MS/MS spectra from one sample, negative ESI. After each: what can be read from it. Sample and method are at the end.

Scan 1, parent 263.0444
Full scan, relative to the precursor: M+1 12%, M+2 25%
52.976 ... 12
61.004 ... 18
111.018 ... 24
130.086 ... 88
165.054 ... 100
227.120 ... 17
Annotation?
Ranked ion formulas (unconfirmed): C7H11N4O5S-, score 0.22. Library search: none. Elutes at 3.3 min. Energy setting: 30.

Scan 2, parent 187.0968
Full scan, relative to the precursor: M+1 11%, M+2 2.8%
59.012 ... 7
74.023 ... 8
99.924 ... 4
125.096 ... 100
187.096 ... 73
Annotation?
Tentatively Azelaic acid, O=C(O)CCCCCCCC(=O)O (C9H16O4, [M-H]-). Likely class: Fatty Acyls. Elutes at 3.3 min. Energy setting: 30.
Peak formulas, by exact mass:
  59.012 = C2H3O2-
  125.096 = C8H13O- (CH2O3 lost)
  187.096 = precursor
Structure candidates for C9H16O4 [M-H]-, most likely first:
  Azelaic acid, O=C(O)CCCCCCCC(=O)O 54%
  3-ethylheptanedioic acid, CCC(CCCC(=O)O)CC(=O)O 6%
  3,4-dimethylheptanedioic acid, CC(CCC(=O)O)C(C)CC(=O)O 5%
  not listed 35%

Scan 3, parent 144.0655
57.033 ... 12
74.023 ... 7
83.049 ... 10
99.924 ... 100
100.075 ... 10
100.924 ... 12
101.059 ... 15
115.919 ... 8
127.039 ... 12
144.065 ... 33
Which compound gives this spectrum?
Composition C6H10NO3-; not identified further. The spectrum may be mixed. Elutes at 3.2 min. Energy setting: 30.

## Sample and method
Sample origin: Mus musculus
Acquired on: Thermo Q Exactive Orbitrap
Sample metadata: strain: C57BL/6; material: kidney; method: negative mode; treatment: unilateral ischemia-reperfusion (UIR); time: day 21 after surgery; surgery: UIR
Title: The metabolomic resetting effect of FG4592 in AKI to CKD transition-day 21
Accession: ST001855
